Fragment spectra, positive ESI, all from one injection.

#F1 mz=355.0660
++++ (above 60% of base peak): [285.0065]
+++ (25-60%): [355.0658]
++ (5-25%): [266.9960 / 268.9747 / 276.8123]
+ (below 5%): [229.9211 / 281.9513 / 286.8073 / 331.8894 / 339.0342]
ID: Likely siloxane background ion. RT 5 s.

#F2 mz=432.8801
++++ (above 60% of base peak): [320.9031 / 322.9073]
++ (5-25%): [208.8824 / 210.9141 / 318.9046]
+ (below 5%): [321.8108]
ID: Likely inorganic or metal-containing ion. A better scan would help confirm this. RT 7 s.

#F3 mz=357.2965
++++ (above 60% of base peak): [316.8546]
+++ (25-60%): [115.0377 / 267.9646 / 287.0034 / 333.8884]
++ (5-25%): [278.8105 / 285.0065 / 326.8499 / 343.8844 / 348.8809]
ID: Best ion formula, uncertain: C21H41O4+. Much of the strong signal is not assigned to this ion. RT 10 s.

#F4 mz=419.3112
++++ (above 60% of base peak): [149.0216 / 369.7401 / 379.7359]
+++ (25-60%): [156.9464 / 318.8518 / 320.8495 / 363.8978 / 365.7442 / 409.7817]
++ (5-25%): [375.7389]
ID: Best ion formula, uncertain: C26H43O4+. A better scan would help confirm this. Much of the strong signal is not assigned to this ion. RT 13 s.

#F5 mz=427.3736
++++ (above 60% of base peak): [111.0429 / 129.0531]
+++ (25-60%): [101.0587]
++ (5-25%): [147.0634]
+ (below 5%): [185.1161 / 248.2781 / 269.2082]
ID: Likely formula C26H50O4 ([M+H]+, ion C26H51O4+). RT 17 s.
Peak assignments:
- m/z 101.0587 C5H9O2+
- m/z 111.0429 C6H7O2+
- m/z 129.0531 C6H9O3+
- m/z 147.0634 C6H11O4+
- m/z 269.2082 C16H29O3+
Candidates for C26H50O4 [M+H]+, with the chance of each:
- bis(8-methylnonyl) hexanedioate, CC(C)CCCCCCCOC(=O)CCCCC(=O)OCCCCCCCC(C)C, p=21%
- didecyl hexanedioate, CCCCCCCCCCOC(=O)CCCCC(=O)OCCCCCCCCCC, p=8%
- bis(5-methyl-2-propan-2-ylhexyl) hexanedioate, CC(C)CCC(COC(=O)CCCCC(=O)OCC(CCC(C)C)C(C)C)C(C)C, p=3%
- something else, p=68%

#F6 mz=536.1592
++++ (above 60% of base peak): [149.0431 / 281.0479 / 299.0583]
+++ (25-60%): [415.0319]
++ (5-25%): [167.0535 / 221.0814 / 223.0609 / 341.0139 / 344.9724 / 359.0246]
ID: Low-mass fragments fit 149.0431 C5H9O5+. RT 28 s.

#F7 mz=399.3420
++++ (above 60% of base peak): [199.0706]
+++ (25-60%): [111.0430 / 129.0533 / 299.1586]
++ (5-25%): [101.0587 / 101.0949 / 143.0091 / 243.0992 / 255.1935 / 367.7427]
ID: Likely formula C24H46O4 ([M+H]+, ion C24H47O4+). Much of the strong signal is not assigned to this ion. RT 35 s.

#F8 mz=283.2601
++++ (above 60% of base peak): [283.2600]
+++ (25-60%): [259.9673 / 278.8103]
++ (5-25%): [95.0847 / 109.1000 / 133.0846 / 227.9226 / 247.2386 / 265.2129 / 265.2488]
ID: Best ion formula, uncertain: C18H35O2+. RT 38 s.

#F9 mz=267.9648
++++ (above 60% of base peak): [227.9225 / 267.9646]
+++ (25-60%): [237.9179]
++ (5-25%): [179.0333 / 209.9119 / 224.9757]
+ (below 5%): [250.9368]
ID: Likely inorganic or metal-containing ion. RT 39 s.

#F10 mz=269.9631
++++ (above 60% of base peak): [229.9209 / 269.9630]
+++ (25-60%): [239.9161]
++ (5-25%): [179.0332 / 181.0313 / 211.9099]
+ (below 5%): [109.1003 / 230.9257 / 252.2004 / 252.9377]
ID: Likely inorganic or metal-containing ion. RT 44 s.

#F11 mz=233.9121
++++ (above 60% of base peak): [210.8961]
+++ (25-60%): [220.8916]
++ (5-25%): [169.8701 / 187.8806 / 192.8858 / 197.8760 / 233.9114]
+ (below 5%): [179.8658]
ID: Likely inorganic or metal-containing ion. RT 56 s.

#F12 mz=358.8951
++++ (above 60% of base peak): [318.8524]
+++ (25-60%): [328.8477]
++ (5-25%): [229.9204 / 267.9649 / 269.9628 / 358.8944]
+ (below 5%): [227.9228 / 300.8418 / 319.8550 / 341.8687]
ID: Likely inorganic or metal-containing ion. RT 59 s.

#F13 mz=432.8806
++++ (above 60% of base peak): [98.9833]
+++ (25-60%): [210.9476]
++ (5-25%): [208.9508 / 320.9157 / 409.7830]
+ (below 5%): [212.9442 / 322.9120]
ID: Likely inorganic or metal-containing ion. RT 64 s.

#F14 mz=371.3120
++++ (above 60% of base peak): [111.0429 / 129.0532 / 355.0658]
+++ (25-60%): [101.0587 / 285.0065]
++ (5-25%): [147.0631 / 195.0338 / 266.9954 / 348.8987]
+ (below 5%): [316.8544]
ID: Likely Di(2-ethylhexyl) adipate, CCCCC(CC)COC(=O)CCCCC(=O)OCC(CC)CCCC (C22H42O4, [M+H]+). A better scan would help confirm this. RT 65 s.
Peak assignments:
- m/z 101.0587 C5H9O2+
- m/z 111.0429 C6H7O2+
- m/z 129.0532 C6H9O3+
- m/z 147.0631 C6H11O4+
Candidates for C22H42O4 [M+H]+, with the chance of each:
- Di(2-ethylhexyl) adipate, CCCCC(CC)COC(=O)CCCCC(=O)OCC(CC)CCCC, p=75%
- Dioctyl adipate, CCCCCCCCOC(=O)CCCCC(=O)OCCCCCCCC, p=5%
- something else, p=20%

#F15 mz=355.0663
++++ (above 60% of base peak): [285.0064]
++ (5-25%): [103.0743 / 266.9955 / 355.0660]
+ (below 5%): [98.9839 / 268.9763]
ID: Likely siloxane background ion. RT 66 s.

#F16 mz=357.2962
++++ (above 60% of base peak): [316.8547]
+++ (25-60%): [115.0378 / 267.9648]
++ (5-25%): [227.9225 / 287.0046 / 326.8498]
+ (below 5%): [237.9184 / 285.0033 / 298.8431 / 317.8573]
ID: Best ion formula, uncertain: C21H41O4+. Much of the strong signal is not assigned to this ion. RT 70 s.

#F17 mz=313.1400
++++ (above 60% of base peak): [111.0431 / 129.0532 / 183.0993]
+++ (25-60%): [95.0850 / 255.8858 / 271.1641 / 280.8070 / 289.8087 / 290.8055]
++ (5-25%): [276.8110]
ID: Best ion formula, uncertain: C19H21O4+. The call may need more than this one scan. RT 77 s.
Peak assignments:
- m/z 95.0850 C7H11+
- m/z 111.0431 C6H7O2+
- m/z 129.0532 C6H9O3+
- m/z 183.0993 C10H15O3+

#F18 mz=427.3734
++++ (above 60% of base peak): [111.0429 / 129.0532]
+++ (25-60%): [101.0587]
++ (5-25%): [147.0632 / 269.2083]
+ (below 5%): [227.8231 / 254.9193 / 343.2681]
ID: Likely formula C26H50O4 ([M+H]+, ion C26H51O4+). RT 79 s.
Peak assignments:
- m/z 101.0587 C5H9O2+
- m/z 111.0429 C6H7O2+
- m/z 129.0532 C6H9O3+
- m/z 147.0632 C6H11O4+
- m/z 269.2083 C16H29O3+
Candidates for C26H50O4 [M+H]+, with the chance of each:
- bis(8-methylnonyl) hexanedioate, CC(C)CCCCCCCOC(=O)CCCCC(=O)OCCCCCCCC(C)C, p=21%
- didecyl hexanedioate, CCCCCCCCCCOC(=O)CCCCC(=O)OCCCCCCCCCC, p=8%
- bis(5-methyl-2-propan-2-ylhexyl) hexanedioate, CC(C)CCC(COC(=O)CCCCC(=O)OCC(CCC(C)C)C(C)C)C(C)C, p=3%
- something else, p=68%

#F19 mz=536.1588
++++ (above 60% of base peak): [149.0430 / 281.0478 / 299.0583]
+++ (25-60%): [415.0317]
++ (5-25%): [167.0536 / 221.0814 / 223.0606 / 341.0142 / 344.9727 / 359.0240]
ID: Low-mass fragments fit 149.0430 C5H9O5+. RT 92 s.

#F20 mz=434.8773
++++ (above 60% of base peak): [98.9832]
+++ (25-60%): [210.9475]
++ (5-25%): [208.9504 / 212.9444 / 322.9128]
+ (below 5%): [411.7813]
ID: Likely inorganic or metal-containing ion. RT 94 s.

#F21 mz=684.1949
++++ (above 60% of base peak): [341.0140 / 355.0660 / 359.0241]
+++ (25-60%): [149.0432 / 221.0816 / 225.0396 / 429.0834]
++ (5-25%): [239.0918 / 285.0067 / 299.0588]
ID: Likely siloxane background ion. RT 98 s.

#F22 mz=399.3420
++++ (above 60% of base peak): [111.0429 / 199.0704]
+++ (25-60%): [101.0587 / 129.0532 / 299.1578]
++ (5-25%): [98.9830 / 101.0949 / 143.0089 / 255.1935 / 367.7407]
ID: Likely formula C24H46O4 ([M+H]+, ion C24H47O4+). Much of the strong signal is not assigned to this ion. RT 99 s.

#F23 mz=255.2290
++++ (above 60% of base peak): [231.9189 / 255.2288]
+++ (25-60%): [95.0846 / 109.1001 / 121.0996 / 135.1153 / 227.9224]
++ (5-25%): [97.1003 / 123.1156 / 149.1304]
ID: Best ion formula, uncertain: C16H31O2+. RT 102 s.
Peak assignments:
- m/z 95.0846 C7H11+
- m/z 97.1003 C7H13+
- m/z 109.1001 C8H13+
- m/z 121.0996 C9H13+
- m/z 123.1156 C9H15+
- m/z 135.1153 C10H15+
- m/z 255.2288 C16H31O2+ (precursor)

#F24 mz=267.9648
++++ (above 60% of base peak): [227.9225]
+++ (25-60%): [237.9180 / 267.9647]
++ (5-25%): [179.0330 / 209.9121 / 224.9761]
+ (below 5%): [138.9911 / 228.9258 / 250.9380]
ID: Likely inorganic or metal-containing ion. RT 103 s.

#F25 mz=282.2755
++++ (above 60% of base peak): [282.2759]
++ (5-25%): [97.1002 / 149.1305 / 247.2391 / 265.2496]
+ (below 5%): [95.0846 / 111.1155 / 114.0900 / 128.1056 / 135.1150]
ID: A weak lead: FA 18:1 amide, C18H35NO, [M+H]+. RT 109 s.
Peak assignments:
- m/z 95.0846 C7H11+
- m/z 97.1002 C7H13+
- m/z 111.1155 C8H15+
- m/z 114.0900 C6H12NO+
- m/z 128.1056 C7H14NO+
- m/z 135.1150 C10H15+
- m/z 149.1305 C11H17+
- m/z 247.2391 C18H31+ (H2O + NH3 lost)
- m/z 265.2496 C18H33O+ (NH3 lost)
- m/z 282.2759 C18H36NO+ (precursor)

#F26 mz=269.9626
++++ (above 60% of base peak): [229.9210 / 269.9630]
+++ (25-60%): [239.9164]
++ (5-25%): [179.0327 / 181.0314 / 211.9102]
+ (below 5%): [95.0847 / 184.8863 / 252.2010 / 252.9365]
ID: Likely inorganic or metal-containing ion. RT 111 s.

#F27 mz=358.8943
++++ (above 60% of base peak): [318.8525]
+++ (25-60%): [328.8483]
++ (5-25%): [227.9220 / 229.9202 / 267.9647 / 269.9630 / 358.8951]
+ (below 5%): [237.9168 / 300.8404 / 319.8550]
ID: Likely inorganic or metal-containing ion. RT 119 s.

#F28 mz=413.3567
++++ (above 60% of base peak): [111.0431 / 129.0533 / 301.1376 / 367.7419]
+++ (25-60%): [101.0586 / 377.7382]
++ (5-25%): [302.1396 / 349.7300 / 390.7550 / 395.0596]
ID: Low-mass fragments fit 129.0533 C6H9O3+, 111.0431 C6H7O2+, 101.0586 C5H9O2+. RT 120 s.

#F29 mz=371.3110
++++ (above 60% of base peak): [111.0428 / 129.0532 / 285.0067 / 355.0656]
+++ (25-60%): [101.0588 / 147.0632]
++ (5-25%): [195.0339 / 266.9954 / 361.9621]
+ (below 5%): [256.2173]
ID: Low-mass fragments fit 147.0632 C6H11O4+, 129.0532 C6H9O3+, 111.0428 C6H7O2+, 101.0588 C5H9O2+. RT 124 s.

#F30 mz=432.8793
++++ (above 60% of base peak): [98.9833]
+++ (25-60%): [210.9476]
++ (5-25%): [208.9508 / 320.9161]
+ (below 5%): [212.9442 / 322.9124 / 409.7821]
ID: Likely inorganic or metal-containing ion. RT 126 s.

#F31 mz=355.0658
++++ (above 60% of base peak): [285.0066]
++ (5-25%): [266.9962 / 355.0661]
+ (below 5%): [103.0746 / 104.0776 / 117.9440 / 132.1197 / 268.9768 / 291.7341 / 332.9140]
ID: Likely siloxane background ion. RT 127 s.

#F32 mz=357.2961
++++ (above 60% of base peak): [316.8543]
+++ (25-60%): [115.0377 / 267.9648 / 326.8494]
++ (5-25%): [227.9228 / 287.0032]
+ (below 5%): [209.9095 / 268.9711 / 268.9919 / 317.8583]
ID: Best ion formula, uncertain: C21H41O4+. Much of the strong signal is not assigned to this ion. RT 130 s.

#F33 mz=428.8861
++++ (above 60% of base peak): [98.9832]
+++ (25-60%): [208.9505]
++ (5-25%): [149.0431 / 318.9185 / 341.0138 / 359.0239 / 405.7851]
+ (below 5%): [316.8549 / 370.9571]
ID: Likely Tris(1,3-dichloro-2-propyl) phosphate, O=P(OC(CCl)CCl)(OC(CCl)CCl)OC(CCl)CCl or a close isomer (C9H15Cl6O4P, [M+H]+). Likely class: Organic phosphoric acids and derivatives. RT 134 s.
Peak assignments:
- m/z 208.9505 C3H8Cl2O4P+
Candidates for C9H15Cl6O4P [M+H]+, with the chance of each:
- Tris(1,3-dichloro-2-propyl) phosphate, O=P(OC(CCl)CCl)(OC(CCl)CCl)OC(CCl)CCl, p=40%
- something else, p=60%

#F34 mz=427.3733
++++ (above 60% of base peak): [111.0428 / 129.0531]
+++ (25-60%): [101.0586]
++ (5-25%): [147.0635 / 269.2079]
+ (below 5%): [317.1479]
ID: Likely formula C26H50O4 ([M+H]+, ion C26H51O4+). RT 139 s.
Peak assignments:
- m/z 101.0586 C5H9O2+
- m/z 111.0428 C6H7O2+
- m/z 129.0531 C6H9O3+
- m/z 147.0635 C6H11O4+
- m/z 269.2079 C16H29O3+
Candidates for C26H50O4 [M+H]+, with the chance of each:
- bis(8-methylnonyl) hexanedioate, CC(C)CCCCCCCOC(=O)CCCCC(=O)OCCCCCCCC(C)C, p=21%
- didecyl hexanedioate, CCCCCCCCCCOC(=O)CCCCC(=O)OCCCCCCCCCC, p=8%
- bis(5-methyl-2-propan-2-ylhexyl) hexanedioate, CC(C)CCC(COC(=O)CCCCC(=O)OCC(CCC(C)C)C(C)C)C(C)C, p=3%
- something else, p=68%

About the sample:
Organism: Homo sapiens
Acquired on: LTQ Orbitrap Velos
Material: cultured lung cells, lipid extract
Time: 24 h
Strain: Calu-3
Extract: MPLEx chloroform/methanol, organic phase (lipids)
Treatment: pandemic H1N1 influenza virus (Cal04)
Method: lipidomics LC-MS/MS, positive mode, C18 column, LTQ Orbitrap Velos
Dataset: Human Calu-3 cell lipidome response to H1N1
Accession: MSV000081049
